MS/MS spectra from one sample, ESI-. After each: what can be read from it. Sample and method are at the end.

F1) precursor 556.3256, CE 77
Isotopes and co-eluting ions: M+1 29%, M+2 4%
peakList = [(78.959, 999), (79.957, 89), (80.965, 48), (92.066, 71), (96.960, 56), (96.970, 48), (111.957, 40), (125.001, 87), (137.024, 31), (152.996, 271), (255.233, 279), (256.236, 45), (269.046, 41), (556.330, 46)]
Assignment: Candidate ion formulas, none certain: C25H51NO10P- 0.85. If C25H51NO10P-: fragment formulas: 255.233 C16H31O2-, 152.996 C3H6O5P-, 78.959 O3P-. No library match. RT = 450 s

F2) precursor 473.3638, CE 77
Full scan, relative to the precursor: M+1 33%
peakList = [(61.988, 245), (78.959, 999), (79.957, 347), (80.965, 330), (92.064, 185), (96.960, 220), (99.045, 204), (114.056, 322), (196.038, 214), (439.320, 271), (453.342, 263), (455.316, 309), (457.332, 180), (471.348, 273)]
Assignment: Fragments with one fitting formula: 114.056 C5H8NO2-, 99.045 C5H7O2-. Formula: undetermined. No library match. RT = 450 s

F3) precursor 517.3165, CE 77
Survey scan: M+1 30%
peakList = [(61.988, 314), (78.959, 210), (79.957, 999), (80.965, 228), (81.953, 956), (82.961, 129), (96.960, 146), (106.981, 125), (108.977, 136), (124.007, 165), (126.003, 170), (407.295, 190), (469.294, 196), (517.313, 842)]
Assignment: Fragments: 469.294 C29H41O5-, 407.295 C28H39O2-. Tentative composition C30H45O7-. RT = 450 s

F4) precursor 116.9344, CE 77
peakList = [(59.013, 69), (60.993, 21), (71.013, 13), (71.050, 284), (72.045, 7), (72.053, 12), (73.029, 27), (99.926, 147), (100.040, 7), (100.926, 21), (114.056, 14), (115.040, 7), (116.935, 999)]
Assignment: Formula: undetermined. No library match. The spectrum may be mixed. RT = 451 s

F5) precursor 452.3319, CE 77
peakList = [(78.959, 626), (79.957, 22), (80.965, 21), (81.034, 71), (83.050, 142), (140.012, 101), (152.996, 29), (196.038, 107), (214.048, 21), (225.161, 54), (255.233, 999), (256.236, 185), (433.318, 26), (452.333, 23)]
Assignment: Fragments with one fitting formula: 83.050 C5H7O-, 81.034 C5H5O-. Formula: undetermined. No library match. The spectrum may be mixed. RT = 450 s

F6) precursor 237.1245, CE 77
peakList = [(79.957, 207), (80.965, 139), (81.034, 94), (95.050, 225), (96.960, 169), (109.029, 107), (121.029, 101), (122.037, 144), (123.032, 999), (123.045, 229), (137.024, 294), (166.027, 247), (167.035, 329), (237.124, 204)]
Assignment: Main product ions: 137.024 C7H5O3-, 123.045 C7H7O2-, 121.029 C7H5O2-, 109.029 C6H5O2-, 95.050 C6H7O-, 81.034 C5H5O-. Tentative composition C12H17N2O3-. The spectrum may be mixed. RT = 452 s

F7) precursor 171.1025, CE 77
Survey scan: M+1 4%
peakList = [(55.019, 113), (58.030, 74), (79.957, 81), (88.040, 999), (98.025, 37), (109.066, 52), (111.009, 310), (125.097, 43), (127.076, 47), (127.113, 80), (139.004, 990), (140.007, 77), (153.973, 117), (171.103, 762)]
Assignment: Main product ions: 127.113 C8H15O-, 127.076 C7H11O2-, 125.097 C8H13O-, 109.066 C7H9O-, 55.019 C3H3O-. Tentative composition C9H15O3-. May be an in-source fragment. Some main peaks are unassigned, so the spectrum may be mixed. RT = 452 s

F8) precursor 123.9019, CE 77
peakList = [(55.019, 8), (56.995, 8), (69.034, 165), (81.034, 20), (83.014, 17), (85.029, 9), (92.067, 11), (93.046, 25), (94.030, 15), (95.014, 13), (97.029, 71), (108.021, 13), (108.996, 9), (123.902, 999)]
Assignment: Formula: undetermined. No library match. RT = 452 s

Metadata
Species named by the depositors: Mus musculus
Mass spectrometer: Thermo Q Exactive Orbitrap
Sample: material: Feces; chromatography: HILIC; Merck SeQuant ZIC-pHILIC (150 x 2.1mm,5um)
Study: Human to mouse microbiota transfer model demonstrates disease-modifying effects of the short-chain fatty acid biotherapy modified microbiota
